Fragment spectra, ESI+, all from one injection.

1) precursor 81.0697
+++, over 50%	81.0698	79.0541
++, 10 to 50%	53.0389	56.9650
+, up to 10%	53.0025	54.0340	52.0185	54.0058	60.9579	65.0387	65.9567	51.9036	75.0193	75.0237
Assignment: Composition C6H9+; not identified further. A better scan would help confirm this. Observed at 1151 s.

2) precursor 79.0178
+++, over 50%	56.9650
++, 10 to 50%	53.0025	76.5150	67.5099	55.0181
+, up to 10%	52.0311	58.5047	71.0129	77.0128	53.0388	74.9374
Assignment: Composition C5H3O+; not identified further. Possibly formed in the source. Much of the strong signal is not assigned to this ion. Observed at 1144 s.

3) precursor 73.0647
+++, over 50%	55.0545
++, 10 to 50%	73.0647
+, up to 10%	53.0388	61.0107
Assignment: C4H9O+; most likely C4H8O as [M+H]+. No structure assigned. Likely class: Organooxygen compounds. Estimated probability 0.95. Observed at 1154 s.
Ranked candidates for C4H8O [M+H]+: Butanone, CCC(C)=O: 0.41; 2-methylpropanal, CC(C)C=O: 0.11; none of these: 0.48
Annotated peaks: 73.0647 = C4H9O+ precursor; 55.0545 = C4H7+ loss of H2O

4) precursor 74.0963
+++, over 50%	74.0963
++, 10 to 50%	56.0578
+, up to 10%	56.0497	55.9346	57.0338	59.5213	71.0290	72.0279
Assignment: Tentative composition C4H12N+. Observed at 1156 s.

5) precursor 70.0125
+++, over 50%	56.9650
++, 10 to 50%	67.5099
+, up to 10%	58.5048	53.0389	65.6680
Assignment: Reads as inorganic or metal-containing ion. A better scan would help confirm this. Estimated probability 0.78. Observed at 1150 s.

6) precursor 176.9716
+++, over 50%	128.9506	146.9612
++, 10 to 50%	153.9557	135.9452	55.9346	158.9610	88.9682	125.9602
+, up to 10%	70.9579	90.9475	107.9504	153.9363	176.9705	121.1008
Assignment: Reads as inorganic or metal-containing ion. Estimated probability 0.80. Observed at 1153 s.

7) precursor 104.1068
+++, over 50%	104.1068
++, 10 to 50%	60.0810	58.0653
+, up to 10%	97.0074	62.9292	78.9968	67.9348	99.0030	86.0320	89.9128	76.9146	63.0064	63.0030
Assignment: [M]+ of C5H14NO; best candidate, uncertain: Choline, C[N+](C)(C)CCO. Likely class: Organonitrogen compounds. Estimated probability 0.67. Observed at 1158 s.
Ranked candidates for C5H14NO [M]+: Choline, C[N+](C)(C)CCO: 0.67; none of these: 0.33
Annotated peaks: 104.1068 = C5H14NO+ precursor; 60.0810 = C3H10N+ loss of C2H4O; 58.0653 = C3H8N+ loss of C2H6O

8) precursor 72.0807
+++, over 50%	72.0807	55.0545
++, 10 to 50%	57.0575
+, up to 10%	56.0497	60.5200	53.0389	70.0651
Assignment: C4H10N+; most likely C4H9N as [M+H]+. No structure assigned. Estimated probability 0.92. Observed at 1162 s.
Ranked candidates: Pyrrolidine, C1CCNC1 as [M+H]+: 0.12; 1-amino-2-methylpropan-2-ol, CC(C)(O)CN as [M+H-H2O]+: 0.05; none of these: 0.83
Annotated peaks: 72.0807 = C4H10N+ precursor; 56.0497 = C3H6N+ loss of CH4; 55.0545 = C4H7+ loss of NH3

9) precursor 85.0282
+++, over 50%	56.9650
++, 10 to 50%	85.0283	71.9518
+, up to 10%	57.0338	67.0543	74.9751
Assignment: C4H5O2+; most likely C4H4O2 as [M+H]+. No structure assigned. Much of the strong signal is not assigned to this ion. Observed at 1152 s.

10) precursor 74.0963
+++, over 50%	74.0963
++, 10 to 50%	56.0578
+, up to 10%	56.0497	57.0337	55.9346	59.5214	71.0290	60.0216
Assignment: Tentative composition C4H12N+. Observed at 1150 s.

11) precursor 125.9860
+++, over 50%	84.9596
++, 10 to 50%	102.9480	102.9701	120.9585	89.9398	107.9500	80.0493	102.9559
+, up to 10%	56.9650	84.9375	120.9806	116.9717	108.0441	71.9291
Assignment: Reads as inorganic or metal-containing ion. Estimated probability 0.80. Observed at 1147 s.

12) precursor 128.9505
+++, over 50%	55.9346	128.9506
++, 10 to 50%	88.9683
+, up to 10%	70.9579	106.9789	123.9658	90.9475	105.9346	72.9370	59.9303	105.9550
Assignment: Reads as inorganic or metal-containing ion. Estimated probability 0.80. Observed at 1154 s.

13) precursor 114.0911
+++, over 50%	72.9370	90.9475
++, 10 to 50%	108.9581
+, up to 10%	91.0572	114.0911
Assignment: Tentative composition C6H12NO+. Much of the strong signal is not assigned to this ion. Observed at 1160 s.

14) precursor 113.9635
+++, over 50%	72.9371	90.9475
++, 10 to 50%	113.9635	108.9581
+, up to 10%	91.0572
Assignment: Probably not a sample metabolite as such: iron adduct ion, FeC2H4NO+. Estimated probability 0.97. Observed at 1153 s.

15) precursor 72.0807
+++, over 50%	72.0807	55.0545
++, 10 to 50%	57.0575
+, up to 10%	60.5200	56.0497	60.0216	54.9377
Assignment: C4H10N+; most likely C4H9N as [M+H]+. No structure assigned. Estimated probability 0.92. Observed at 1155 s.
Ranked candidates: Pyrrolidine, C1CCNC1 as [M+H]+: 0.25; 1-amino-2-methylpropan-2-ol, CC(C)(O)CN as [M+H-H2O]+: 0.05; none of these: 0.70
Annotated peaks: 72.0807 = C4H10N+ precursor; 55.0545 = C4H7+ loss of NH3

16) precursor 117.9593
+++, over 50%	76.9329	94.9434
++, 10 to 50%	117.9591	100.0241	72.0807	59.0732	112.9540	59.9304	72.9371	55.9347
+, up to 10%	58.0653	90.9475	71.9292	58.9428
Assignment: Reads as inorganic or metal-containing ion. Estimated probability 0.80. Observed at 1157 s.

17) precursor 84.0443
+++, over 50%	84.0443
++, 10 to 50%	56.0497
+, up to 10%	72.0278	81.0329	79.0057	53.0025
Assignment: C4H6NO+; most likely C4H5NO as [M+H]+. No structure assigned. Estimated probability 0.84. Observed at 1147 s.
Annotated peaks: 84.0443 = C4H6NO+ precursor; 56.0497 = C3H6N+ loss of CO

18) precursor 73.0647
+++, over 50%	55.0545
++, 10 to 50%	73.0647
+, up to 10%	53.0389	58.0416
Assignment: C4H9O+; most likely C4H8O as [M+H]+. No structure assigned. Estimated probability 0.95. Observed at 1161 s.
Ranked candidates for C4H8O [M+H]+: Butanone, CCC(C)=O: 0.20; 2-methylpropanal, CC(C)C=O: 0.11; none of these: 0.69
Annotated peaks: 73.0647 = C4H9O+ precursor; 55.0545 = C4H7+ loss of H2O

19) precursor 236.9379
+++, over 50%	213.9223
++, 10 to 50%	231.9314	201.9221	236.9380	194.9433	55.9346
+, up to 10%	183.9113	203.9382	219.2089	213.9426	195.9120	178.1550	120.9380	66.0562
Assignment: Reads as inorganic or metal-containing ion. Estimated probability 0.80. Observed at 1156 s.

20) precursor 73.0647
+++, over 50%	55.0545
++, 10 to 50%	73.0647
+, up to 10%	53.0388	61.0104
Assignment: C4H9O+; most likely C4H8O as [M+H]+. No structure assigned. Estimated probability 0.88. Observed at 1147 s.
Ranked candidates for C4H8O [M+H]+: Butanal, CCCC=O: 0.18; 2-methylpropanal, CC(C)C=O: 0.09; Butanone, CCC(C)=O: 0.07; Cyclobutanol, OC1CCC1: 0.05; Tetrahydrofuran, C1CCOC1: 0.03; none of these: 0.58
Annotated peaks: 73.0647 = C4H9O+ precursor; 55.0545 = C4H7+ loss of H2O

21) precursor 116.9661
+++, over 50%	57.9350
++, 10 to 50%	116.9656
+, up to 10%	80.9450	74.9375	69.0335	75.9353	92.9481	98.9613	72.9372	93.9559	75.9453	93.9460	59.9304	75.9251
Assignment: Reads as inorganic or metal-containing ion. Estimated probability 0.80. Observed at 1155 s.

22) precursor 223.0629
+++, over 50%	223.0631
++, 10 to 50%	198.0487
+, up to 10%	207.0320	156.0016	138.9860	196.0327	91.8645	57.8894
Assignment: Reads as siloxane background ion. A better scan would help confirm this. Estimated probability 0.93. Observed at 1161 s.

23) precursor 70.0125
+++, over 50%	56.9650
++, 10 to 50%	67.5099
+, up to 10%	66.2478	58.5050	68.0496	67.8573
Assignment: Reads as inorganic or metal-containing ion. A better scan would help confirm this. Estimated probability 0.78. Observed at 1158 s.

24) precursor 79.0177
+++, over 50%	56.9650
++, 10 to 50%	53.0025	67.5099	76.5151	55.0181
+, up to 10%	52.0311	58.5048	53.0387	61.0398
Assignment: Composition C5H3O+; not identified further. Possibly formed in the source. Much of the strong signal is not assigned to this ion. Observed at 1151 s.

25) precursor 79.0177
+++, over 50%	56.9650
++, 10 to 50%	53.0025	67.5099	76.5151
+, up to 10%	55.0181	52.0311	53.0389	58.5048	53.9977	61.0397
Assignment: Composition C5H3O+; not identified further. Possibly formed in the source. Much of the strong signal is not assigned to this ion. Observed at 1157 s.

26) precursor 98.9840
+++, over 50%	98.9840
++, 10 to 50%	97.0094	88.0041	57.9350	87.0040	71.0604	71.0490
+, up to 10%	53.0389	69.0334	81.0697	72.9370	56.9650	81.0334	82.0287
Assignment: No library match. No formula scored well. Observed at 1153 s.

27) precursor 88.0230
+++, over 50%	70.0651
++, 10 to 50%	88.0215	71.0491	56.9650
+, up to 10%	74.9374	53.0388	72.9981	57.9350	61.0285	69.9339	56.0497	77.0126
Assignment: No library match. No formula scored well. Observed at 1144 s.

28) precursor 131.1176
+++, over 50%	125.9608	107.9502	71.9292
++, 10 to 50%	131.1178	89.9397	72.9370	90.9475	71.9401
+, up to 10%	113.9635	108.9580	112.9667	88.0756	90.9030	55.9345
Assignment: Composition C6H15N2O+; not identified further. Much of the strong signal is not assigned to this ion. Observed at 1160 s.

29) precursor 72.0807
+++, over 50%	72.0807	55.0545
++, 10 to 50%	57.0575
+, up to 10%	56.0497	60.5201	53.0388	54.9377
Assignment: C4H10N+; most likely C4H9N as [M+H]+. No structure assigned. Estimated probability 0.92. Observed at 1149 s.
Ranked candidates: Pyrrolidine, C1CCNC1 as [M+H]+: 0.12; 1-amino-2-methylpropan-2-ol, CC(C)(O)CN as [M+H-H2O]+: 0.05; none of these: 0.83
Annotated peaks: 72.0807 = C4H10N+ precursor; 56.0497 = C3H6N+ loss of CH4; 55.0545 = C4H7+ loss of NH3

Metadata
Source: Homo sapiens
Preparation in this study: UHPLC-MS/MS on Vanquish with Q-Exactive Orbitrap, positive polarity, data-dependent MS2 with different intensity/exclusion settings (IE0, IE1, IE2); pooled reference materials.
This injection: material: plasma; method: LC-MS/MS positive, data-dependent MS2 setting IE2
Project: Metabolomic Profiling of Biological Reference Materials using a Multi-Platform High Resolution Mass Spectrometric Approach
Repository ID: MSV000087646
